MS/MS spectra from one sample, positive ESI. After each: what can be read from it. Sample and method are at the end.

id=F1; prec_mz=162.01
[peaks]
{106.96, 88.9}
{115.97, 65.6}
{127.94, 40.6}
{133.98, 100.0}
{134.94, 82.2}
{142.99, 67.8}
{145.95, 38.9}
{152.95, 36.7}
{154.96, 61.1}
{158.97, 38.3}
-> Likely inorganic or metal-containing ion. RT = 1.0 min

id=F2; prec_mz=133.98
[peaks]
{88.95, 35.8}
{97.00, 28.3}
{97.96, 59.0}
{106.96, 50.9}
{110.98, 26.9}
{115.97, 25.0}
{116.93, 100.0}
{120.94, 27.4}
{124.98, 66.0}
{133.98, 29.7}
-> Likely inorganic or metal-containing ion. This scan alone may not settle the call. RT = 1.0 min

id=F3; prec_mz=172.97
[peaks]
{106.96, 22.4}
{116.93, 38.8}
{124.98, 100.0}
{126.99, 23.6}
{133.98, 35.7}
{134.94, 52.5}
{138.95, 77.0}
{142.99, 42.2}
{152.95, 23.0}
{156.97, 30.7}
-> Likely inorganic or metal-containing ion. RT = 1.0 min

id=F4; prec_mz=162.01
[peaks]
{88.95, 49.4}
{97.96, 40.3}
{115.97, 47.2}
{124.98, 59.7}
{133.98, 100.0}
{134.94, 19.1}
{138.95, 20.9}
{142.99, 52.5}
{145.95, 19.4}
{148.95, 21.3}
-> Likely inorganic or metal-containing ion. RT = 1.0 min

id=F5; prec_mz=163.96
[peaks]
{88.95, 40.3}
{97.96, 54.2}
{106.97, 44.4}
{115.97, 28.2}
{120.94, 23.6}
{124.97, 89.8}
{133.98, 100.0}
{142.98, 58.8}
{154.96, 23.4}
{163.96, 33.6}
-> Likely inorganic or metal-containing ion. RT = 1.1 min

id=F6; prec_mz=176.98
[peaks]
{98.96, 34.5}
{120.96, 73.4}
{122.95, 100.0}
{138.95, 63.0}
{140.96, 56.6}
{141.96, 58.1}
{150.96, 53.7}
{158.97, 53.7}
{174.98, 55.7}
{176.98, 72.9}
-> Likely inorganic or metal-containing ion. RT = 1.1 min

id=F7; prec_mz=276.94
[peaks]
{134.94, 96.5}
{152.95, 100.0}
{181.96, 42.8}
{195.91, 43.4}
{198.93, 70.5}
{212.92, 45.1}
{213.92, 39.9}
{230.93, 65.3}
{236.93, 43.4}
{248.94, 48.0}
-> Likely inorganic or metal-containing ion. RT = 1.1 min

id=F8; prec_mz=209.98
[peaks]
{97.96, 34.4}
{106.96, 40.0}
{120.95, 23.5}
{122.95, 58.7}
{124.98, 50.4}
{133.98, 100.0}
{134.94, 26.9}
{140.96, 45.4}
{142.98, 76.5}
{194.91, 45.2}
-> Likely inorganic or metal-containing ion. RT = 1.1 min
